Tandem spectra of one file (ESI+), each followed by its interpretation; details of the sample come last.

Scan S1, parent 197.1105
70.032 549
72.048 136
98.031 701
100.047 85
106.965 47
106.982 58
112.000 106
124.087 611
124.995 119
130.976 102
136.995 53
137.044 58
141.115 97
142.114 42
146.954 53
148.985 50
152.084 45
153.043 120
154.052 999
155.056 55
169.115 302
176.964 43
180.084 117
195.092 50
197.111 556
Precursor loses NH3 to 180.084, CO to 169.115. Retention time: 9.9 min.

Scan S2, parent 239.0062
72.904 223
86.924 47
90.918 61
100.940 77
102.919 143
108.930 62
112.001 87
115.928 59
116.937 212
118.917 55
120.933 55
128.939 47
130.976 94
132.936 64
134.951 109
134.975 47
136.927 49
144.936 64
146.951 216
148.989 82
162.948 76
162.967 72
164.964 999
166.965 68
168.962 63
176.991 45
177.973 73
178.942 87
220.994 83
Likely inorganic or metal-containing ion. Estimated probability 0.80. Retention time: 9.9 min.

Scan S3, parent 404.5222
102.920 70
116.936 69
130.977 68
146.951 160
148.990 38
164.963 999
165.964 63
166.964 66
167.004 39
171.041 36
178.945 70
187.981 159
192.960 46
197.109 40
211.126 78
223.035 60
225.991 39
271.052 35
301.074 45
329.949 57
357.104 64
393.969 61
Likely inorganic or metal-containing ion. Estimated probability 0.80. Retention time: 10.0 min.

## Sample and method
Species named by the depositors: Skin microbe isolates
Mass spectrometer: impact HD
Material: culture extract of skin isolate
Extract: SPE HLB, 100% MeOH elution
Medium: TSB
Setting: human skin isolate
Study: Human Skin Microbiome Isolates
Repository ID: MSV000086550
